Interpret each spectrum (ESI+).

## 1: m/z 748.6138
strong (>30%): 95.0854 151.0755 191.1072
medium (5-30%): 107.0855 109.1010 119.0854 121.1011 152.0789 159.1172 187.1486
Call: Low-mass fragments fit 159.1172 C12H15+, 151.0755 C9H11O2+, 121.1011 C9H13+, 119.0854 C9H11+, 109.1010 C8H13+, 107.0855 C8H11+, 95.0854 C7H11+. RT 16.9 min.

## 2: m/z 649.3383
strong (>30%): 589.3171 [C37H41N4O3+ loss of C2H4O2] 649.3373 [precursor]
medium (5-30%): 113.0707 [C5H9N2O+] 459.2171 519.2411 [C37H31N2O+ loss of C2H14N2O4] 560.2755 [C35H36N4O3+•] 561.2853 [C35H37N4O3+ loss of C4H8O2] 620.2989 [C37H40N4O5+•] 621.3116
weak (<5%): 460.2229
Call: Ion formula probably C39H45N4O5+. RT 16.9 min.

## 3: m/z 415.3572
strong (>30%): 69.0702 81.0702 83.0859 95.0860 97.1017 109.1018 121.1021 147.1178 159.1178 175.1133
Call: Low-mass fragments fit 97.1017 C7H13+, 95.0860 C7H11+, 83.0859 C6H11+, 81.0702 C6H9+, 69.0702 C5H9+. RT 17.0 min.

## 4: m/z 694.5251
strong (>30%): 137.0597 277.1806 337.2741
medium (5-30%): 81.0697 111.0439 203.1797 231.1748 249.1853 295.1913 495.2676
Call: Low-mass fragments fit 137.0597 C8H9O2+, 111.0439 C6H7O2+, 81.0697 C6H9+. RT 17.1 min.

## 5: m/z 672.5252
strong (>30%): 89.0595 [C4H9O2+] 133.0859 [C6H13O3+]
medium (5-30%): 87.0438 [C4H7O2+]
weak (<5%): 177.1129 251.9491 468.1094 520.0997 535.7764 616.5970 627.5482
Call: Likely formula C34H70O11 ([M+NH4]+, ion C34H74NO11+). Class: Organooxygen compounds. RT 17.1 min.
Ranked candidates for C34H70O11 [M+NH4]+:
- CCCCCCCCCCCCCCOCCOCCOCCOCCOCCOCCOCCOCCOCCOCCO 0.28
- CCCCCCCCCCCCC(C)OCCOCCOCCOCCOCCOCCOCCOCCOCCOCCO (in silico) 0.05
- other 0.67

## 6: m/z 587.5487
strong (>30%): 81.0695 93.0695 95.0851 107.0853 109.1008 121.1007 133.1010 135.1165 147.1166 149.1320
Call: Low-mass fragments fit 149.1320 C11H17+, 147.1166 C11H15+, 135.1165 C10H15+, 133.1010 C10H13+, 121.1007 C9H13+, 109.1008 C8H13+, 107.0853 C8H11+, 95.0851 C7H11+, 93.0695 C7H9+, 81.0695 C6H9+. RT 17.2 min.

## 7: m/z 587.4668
strong (>30%): 81.0695 [C6H9+] 93.0695 [C7H9+] 95.0852 [C7H11+] 107.0851 [C8H11+] 109.1008 [C8H13+] 121.1008 [C9H13+] 133.1008 [C10H13+] 135.1165 [C10H15+] 147.1165 [C11H15+] 261.2210 [C18H29O+]
Call: Likely formula C37H62O5 ([M+H]+, ion C37H63O5+). Class: Glycerolipids. RT 17.2 min.

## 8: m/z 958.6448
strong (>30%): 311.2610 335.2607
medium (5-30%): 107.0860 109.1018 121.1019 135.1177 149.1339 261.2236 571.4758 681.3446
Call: Low-mass fragments fit 107.0860 C8H11+. RT 17.2 min.

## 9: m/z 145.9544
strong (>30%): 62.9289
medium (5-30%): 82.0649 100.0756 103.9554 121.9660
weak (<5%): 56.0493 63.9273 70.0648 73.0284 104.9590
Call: No confident match or formula. RT 17.7 min.

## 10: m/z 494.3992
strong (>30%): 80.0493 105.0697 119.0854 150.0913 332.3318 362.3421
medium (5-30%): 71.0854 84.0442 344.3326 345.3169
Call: Candidate ion formulas, none certain: C33H52NO2+ 0.84. If C33H52NO2+: main product ions: 362.3421 C24H44NO+, 332.3318 C23H42N+, 150.0913 C9H12NO+, 119.0854 C9H11+, 105.0697 C8H9+, 84.0442 C4H6NO+, 80.0493 C5H6N+, 71.0854 C5H11+. RT 17.7 min.

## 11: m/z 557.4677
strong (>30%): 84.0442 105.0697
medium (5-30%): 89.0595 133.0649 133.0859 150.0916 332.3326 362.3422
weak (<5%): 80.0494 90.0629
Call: Low-mass fragments fit 150.0916 C9H12NO+, 133.0859 C6H13O3+, 105.0697 C8H9+, 89.0595 C4H9O2+, 84.0442 C4H6NO+. RT 17.7 min.

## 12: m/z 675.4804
strong (>30%): 363.2135 [C19H32NaO5+] 419.2405 [C22H36NaO6+]
medium (5-30%): 313.2744 [C19H37O3+] 675.4792 [precursor]
weak (<5%): 89.0595 356.6920 611.3583
Call: Ion formula probably C38H68NaO8+. RT 17.7 min.

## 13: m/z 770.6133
strong (>30%): 262.2527 [C18H32N+]
medium (5-30%): 95.0852 [C7H11+] 121.1008 [C9H13+] 250.2528 [C17H32N+] 280.2637 [C18H34NO+] 311.2586 [C19H35O3+] 312.2612 313.2646 335.2580 [C21H35O3+] 336.2618
Call: Tentatively the lipid HexCer 38:2;O3 (C44H83NO9, [M+H]+). RT 17.9 min.

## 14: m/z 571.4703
strong (>30%): 89.0595 133.0859
medium (5-30%): 81.0697 [C6H9+] 90.0629 93.0697 [C7H9+] 95.0853 [C7H11+] 107.0854 [C8H11+] 109.1012 [C8H13+] 121.1010 [C9H13+] 135.1167 [C10H15+]
Call: Ion formula probably C37H63O4+. Another ion of the same compound would help confirm this. RT 17.9 min.

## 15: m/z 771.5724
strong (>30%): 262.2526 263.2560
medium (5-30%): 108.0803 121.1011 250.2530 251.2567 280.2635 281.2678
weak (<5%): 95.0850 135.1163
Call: Ion formula probably C43H81NO8P+. The selected precursor is its M+1 isotope peak. RT 17.9 min.

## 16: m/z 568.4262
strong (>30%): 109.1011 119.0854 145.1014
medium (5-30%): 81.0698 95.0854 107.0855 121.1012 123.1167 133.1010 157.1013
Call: Low-mass fragments fit 157.1013 C12H13+, 145.1014 C11H13+, 133.1010 C10H13+, 123.1167 C9H15+, 121.1012 C9H13+, 119.0854 C9H11+, 109.1011 C8H13+, 107.0855 C8H11+, 95.0854 C7H11+, 81.0698 C6H9+. Candidate ion formulas, none certain: C38H54N3O+ 0.44. RT 17.9 min.

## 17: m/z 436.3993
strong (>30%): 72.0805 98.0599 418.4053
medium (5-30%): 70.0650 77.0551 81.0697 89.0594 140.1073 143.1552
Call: Low-mass fragments fit 140.1073 C8H14NO+, 98.0599 C5H8NO+, 89.0594 C4H9O2+, 81.0697 C6H9+, 72.0805 C4H10N+, 70.0650 C4H8N+. RT 18.1 min.

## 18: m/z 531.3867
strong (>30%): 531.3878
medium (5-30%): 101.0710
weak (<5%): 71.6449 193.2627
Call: Ion formula probably C27H56NaO8+. Another ion of the same compound would help confirm this. RT 18.3 min.

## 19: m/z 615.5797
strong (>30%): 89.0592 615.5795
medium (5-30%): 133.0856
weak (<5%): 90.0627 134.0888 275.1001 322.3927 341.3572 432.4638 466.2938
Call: Low-mass fragments fit 133.0856 C6H13O3+, 89.0592 C4H9O2+. RT 18.4 min.

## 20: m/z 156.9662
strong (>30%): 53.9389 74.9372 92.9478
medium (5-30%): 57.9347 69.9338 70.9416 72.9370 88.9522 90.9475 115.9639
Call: Likely inorganic or metal-containing ion. RT 18.7 min.

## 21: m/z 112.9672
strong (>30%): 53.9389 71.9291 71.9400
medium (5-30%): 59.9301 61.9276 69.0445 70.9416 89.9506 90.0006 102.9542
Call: Likely inorganic or metal-containing ion. RT 18.7 min.

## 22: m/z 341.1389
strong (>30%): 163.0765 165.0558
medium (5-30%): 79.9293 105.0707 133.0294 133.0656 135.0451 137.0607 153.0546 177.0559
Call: Ion formula probably C20H21O5+. The call may need more than this one scan. RT 18.9 min.

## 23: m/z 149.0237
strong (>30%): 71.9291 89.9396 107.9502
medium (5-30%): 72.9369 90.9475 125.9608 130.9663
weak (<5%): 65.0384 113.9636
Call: Likely inorganic or metal-containing ion. RT 19.2 min.

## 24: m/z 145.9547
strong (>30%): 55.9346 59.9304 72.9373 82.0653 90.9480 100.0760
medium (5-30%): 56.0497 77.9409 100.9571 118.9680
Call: Likely inorganic or metal-containing ion. RT 19.3 min.

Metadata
Source: Piper
Acquired on: Orbitrap ID-X
Study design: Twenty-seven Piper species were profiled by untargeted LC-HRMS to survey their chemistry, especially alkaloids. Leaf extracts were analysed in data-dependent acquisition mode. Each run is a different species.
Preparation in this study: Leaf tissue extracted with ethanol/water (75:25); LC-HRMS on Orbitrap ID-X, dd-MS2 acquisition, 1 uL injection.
Material: leaf
Method: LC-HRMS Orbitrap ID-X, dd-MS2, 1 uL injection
Extract: ethanol/water 75:25
Data set: Piper Plants LC-HRMS Screening
